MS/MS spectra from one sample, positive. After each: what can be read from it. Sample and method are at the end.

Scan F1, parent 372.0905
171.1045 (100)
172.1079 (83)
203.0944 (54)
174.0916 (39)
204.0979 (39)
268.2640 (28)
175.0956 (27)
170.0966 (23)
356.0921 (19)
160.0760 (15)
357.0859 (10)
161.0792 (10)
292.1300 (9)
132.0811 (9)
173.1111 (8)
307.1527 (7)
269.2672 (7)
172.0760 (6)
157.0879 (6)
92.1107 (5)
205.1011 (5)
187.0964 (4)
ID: Fragments with one fitting formula: 132.0811 C9H10N+. Retention 1551 s.

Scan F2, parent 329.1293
268.2639 (100)
98.9848 (60)
174.0918 (26)
121.0145 (24)
295.2272 (22)
121.1016 (20) C9H13+
250.1152 (19) C13H18N2OS+•
109.1016 (14) C8H13+
172.0757 (14) C11H10NO+
95.0862 (14) C7H11+
277.2166 (13)
83.0863 (12) C6H11+
97.0655 (12) C6H9O+
57.0707 (12) C4H9+
69.0707 (11) C5H9+
119.0861 (11) C9H11+
123.1174 (11) C9H15+
81.0705 (11) C6H9+
123.0810 (10) C8H11O+
269.2672 (10)
99.0447 (10) C5H7O2+
99.0812 (10) C6H11O+
ID: C16H22N2NaO2S+; most likely C16H22N2O2S as [M+Na]+. No structure assigned. Likely class: Naphthalenes. Another ion of the same compound would help confirm this. (p = 0.77). Retention 1549 s.

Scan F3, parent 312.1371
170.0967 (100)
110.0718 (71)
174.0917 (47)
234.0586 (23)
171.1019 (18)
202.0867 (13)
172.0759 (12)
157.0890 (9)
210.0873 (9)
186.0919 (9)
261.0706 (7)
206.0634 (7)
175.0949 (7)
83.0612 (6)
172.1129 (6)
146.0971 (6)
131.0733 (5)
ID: Fragments with one fitting formula: 172.1129 C12H14N+, 146.0971 C10H12N+, 110.0718 C5H8N3+, 83.0612 C4H7N2+. Retention 1553 s.

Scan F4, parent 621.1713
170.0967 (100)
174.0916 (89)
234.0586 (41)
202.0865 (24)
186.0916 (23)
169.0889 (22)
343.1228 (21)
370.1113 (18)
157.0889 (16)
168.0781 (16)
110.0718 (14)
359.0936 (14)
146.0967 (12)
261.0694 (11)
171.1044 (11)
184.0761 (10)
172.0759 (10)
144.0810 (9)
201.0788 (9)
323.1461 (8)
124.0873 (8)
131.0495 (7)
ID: Fragments with one fitting formula: 146.0967 C10H12N+, 144.0810 C10H10N+, 124.0873 C6H10N3+, 110.0718 C5H8N3+. Retention 1550 s.

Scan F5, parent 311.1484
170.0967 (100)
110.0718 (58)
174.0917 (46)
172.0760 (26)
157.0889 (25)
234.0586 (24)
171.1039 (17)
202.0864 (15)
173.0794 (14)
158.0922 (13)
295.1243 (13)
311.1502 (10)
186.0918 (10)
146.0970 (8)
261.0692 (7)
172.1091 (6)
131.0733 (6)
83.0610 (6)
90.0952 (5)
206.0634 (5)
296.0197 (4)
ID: Fragments with one fitting formula: 146.0970 C10H12N+, 110.0718 C5H8N3+, 83.0610 C4H7N2+. Retention 1550 s.

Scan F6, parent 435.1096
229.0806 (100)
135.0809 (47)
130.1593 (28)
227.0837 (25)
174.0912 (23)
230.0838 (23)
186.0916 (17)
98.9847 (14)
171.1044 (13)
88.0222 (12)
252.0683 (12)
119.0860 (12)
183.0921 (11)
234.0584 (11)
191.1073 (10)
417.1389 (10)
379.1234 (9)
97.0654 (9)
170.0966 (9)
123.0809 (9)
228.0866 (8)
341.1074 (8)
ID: Fragments with one fitting formula: 130.1593 C8H20N+, 123.0809 C8H11O+, 119.0860 C9H11+, 97.0654 C6H9O+. Retention 1552 s.

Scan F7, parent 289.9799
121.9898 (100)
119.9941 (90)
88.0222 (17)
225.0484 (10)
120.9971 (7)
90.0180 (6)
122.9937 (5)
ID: Tentative formulas, best first: C3H11NNaO9P2+ 0.08. Retention 1552 s.

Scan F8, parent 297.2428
172.1157 (100)
116.0533 (42)
57.0708 (33) C4H9+
95.0862 (23) C7H11+
109.1017 (21) C8H13+
121.1014 (19) C9H13+
81.0707 (19) C6H9+
135.1172 (16) C10H15+
251.0858 (16)
83.0862 (14) C6H11+
127.1122 (13) C8H15O+
123.0816 (13) C8H11O+
123.1171 (12) C9H15+
107.0861 (11) C8H11+
69.0704 (11) C5H9+
279.2309 (10)
119.0857 (10) C9H11+
149.1327 (9) C11H17+
99.0443 (9) C5H7O2+
261.2218 (9) C18H29O+ (loss of 2 H2O)
67.0549 (8) C5H7+
97.1017 (8) C7H13+
ID: C18H33O3+; most likely C18H32O3 as [M+H]+. No structure assigned. (p = 0.76). Retention 1551 s.

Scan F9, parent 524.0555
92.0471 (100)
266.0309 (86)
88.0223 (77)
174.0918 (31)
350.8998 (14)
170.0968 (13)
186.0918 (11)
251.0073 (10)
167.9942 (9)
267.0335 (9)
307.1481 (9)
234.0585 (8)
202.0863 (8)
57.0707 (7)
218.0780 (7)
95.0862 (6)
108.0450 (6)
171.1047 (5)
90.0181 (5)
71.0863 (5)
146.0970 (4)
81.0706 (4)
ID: Fragments with one fitting formula: 108.0450 C6H6NO+, 95.0862 C7H11+, 57.0707 C4H9+. Tentative formulas, best first: C14H22NO18S+ 0.10. Retention 1551 s.

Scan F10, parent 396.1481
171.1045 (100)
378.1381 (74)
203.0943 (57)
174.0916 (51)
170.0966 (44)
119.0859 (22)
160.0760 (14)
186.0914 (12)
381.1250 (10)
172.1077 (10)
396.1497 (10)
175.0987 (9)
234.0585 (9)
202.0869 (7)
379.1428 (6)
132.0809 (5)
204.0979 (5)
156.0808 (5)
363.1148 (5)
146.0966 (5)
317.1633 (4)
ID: Mass differences fit H2O to 378.1381. Fragments with one fitting formula: 132.0809 C9H10N+, 119.0859 C9H11+. Retention 1548 s.

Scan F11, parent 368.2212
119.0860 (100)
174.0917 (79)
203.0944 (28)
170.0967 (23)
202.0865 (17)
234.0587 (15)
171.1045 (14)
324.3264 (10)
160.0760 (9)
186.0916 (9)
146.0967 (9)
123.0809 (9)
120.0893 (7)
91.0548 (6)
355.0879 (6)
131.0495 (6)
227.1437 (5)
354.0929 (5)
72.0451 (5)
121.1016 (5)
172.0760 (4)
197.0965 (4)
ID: Fragments with one fitting formula: 146.0967 C10H12N+, 123.0809 C8H11O+, 119.0860 C9H11+, 91.0548 C7H7+. Tentative formulas, best first: C23H30NO3+ 0.23. Retention 1551 s.

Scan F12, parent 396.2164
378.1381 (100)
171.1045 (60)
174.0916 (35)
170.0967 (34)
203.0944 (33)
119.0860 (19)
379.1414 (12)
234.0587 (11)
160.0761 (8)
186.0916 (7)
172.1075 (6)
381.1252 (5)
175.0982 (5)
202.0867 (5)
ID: Fragments with one fitting formula: 119.0860 C9H11+. Retention 1548 s.

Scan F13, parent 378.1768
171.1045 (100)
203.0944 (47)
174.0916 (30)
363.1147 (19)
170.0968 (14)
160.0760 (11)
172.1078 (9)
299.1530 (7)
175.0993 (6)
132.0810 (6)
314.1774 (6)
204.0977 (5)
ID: Fragments with one fitting formula: 132.0810 C9H10N+. Retention 1550 s.

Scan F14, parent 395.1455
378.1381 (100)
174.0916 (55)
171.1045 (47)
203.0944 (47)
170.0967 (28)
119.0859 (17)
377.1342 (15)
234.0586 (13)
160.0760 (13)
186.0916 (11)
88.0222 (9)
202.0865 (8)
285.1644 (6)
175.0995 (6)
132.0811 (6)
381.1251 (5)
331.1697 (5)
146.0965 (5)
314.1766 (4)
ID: Fragments with one fitting formula: 132.0811 C9H10N+, 119.0859 C9H11+. Retention 1548 s.

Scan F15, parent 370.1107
171.1045 (100)
370.1113 (52) precursor
203.0944 (45) C12H13NO2+•
174.0916 (27)
355.0880 (14) C19H17NO4S+•
160.0760 (13) C10H10NO+
170.0968 (12)
172.1080 (9)
175.0989 (7)
291.1264 (7)
132.0811 (6) C9H10N+
156.0807 (5) C11H10N+
204.0980 (4)
ID: [M+H]+ of C20H19NO4S; a weak lead is (4-acetylphenyl) 5-(dimethylamino)naphthalene-1-sulfonate, CC(=O)c1ccc(OS(=O)(=O)c2cccc3c(N(C)C)cccc23)cc1 or something close to it. Likely class: Naphthalenes. (p = 0.52). Retention 1548 s.
Structure candidates for C20H19NO4S [M+H]+, most likely first: (4-acetylphenyl) 5-(dimethylamino)naphthalene-1-sulfonate, CC(=O)c1ccc(OS(=O)(=O)c2cccc3c(N(C)C)cccc23)cc1 39% | CC(=O)c1cccc(OS(=O)(=O)c2cccc3c(N(C)C)cccc23)c1 (in silico) 3% | other 58%

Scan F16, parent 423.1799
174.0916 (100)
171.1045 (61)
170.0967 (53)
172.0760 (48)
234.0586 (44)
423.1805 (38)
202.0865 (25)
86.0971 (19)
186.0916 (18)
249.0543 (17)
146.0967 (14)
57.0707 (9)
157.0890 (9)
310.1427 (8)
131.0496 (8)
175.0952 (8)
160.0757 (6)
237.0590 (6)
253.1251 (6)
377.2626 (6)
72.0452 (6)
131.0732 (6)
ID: Fragments with one fitting formula: 146.0967 C10H12N+, 86.0971 C5H12N+, 72.0452 C3H6NO+, 57.0707 C4H9+. Retention 1548 s.

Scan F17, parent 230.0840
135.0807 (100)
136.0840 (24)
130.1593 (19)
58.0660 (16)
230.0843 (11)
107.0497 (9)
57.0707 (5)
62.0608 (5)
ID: Fragments with one fitting formula: 107.0497 C7H7O+, 58.0660 C3H8N+. Tentative formulas, best first: C10H16NO3S+ 0.26. Retention 1549 s.

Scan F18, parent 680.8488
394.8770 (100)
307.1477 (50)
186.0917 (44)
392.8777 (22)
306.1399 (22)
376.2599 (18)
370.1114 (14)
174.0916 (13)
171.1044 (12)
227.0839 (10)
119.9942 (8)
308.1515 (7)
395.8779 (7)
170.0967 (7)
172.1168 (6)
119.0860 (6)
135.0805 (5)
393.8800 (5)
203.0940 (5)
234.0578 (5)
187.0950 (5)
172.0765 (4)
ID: Fragments with one fitting formula: 119.0860 C9H11+. Retention 1551 s.

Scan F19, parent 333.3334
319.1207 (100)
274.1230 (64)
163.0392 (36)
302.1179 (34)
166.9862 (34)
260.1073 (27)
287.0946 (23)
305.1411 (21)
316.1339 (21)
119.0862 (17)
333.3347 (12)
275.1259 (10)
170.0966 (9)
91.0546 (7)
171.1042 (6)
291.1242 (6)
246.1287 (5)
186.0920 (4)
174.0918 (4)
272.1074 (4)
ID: Fragments with one fitting formula: 119.0862 C9H11+, 91.0546 C7H7+. Retention 1553 s.

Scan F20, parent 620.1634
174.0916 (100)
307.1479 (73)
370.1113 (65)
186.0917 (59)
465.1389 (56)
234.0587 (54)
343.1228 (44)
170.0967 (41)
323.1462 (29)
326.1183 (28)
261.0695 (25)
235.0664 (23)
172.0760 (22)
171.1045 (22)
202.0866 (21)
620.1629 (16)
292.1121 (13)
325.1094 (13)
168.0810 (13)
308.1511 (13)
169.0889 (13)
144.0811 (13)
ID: Fragments with one fitting formula: 144.0811 C10H10N+. Retention 1550 s.

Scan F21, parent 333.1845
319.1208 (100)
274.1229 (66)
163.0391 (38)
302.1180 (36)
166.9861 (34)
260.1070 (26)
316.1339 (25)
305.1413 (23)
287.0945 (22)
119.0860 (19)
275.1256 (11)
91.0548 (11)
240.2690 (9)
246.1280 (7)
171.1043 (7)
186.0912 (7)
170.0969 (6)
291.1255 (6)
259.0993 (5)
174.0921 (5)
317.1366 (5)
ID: Fragments with one fitting formula: 119.0860 C9H11+, 91.0548 C7H7+. Retention 1553 s.

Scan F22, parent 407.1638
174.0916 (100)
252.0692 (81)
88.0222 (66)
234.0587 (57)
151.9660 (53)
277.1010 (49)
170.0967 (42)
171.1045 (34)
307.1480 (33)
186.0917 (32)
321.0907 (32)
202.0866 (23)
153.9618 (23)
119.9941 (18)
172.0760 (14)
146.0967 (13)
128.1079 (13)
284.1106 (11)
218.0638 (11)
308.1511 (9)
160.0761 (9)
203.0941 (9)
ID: Fragments with one fitting formula: 146.0967 C10H12N+, 128.1079 C7H14NO+. Tentative formulas, best first: C20H27N2O5S+ 0.44. Retention 1548 s.

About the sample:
Source given for the study: environmental samples
Study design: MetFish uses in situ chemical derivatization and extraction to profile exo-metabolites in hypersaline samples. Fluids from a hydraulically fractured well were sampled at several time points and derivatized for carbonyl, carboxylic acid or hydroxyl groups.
Method: amino acid targeted analysis
Material: fracking fluid
Study: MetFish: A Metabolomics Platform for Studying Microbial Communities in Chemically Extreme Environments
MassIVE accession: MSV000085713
